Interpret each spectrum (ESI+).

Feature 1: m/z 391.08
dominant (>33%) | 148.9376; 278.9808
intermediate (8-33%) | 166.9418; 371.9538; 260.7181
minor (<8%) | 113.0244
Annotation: Likely inorganic or metal-containing ion. It comes off at 62.6 min.

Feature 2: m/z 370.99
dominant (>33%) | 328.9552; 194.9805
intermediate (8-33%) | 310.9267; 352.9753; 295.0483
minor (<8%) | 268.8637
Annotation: Likely inorganic or metal-containing ion. It comes off at 61.3 min.

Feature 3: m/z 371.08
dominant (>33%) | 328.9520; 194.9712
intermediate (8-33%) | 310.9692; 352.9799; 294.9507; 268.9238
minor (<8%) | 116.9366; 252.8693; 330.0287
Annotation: Likely inorganic or metal-containing ion. It comes off at 62.2 min.

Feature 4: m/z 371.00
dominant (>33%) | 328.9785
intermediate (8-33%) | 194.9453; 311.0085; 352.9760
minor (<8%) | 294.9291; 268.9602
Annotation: Likely inorganic or metal-containing ion. It comes off at 62.4 min.

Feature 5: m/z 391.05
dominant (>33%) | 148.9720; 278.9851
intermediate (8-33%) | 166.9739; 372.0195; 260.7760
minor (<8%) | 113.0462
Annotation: Likely inorganic or metal-containing ion. It comes off at 61.9 min.

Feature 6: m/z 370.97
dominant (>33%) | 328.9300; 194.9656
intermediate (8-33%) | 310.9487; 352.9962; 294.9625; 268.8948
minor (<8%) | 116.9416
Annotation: Likely inorganic or metal-containing ion. It comes off at 61.5 min.

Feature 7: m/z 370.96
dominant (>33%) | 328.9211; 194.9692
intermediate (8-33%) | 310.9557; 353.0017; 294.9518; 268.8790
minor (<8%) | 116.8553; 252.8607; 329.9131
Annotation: Likely inorganic or metal-containing ion. It comes off at 62.1 min.

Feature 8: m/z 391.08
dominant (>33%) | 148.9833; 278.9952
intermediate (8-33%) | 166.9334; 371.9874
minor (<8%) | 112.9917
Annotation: Likely inorganic or metal-containing ion. It comes off at 62.2 min.

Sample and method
Study organism: Uncultured marine microbial community
Acquired on: LTQ
This injection: setting: water column depth 140 m; material: marine particulate organic matter; extract: intact polar lipids; method: positive ionization, LTQ
Data set: Intact Polar Lipids from Marine Particulate Org Surface
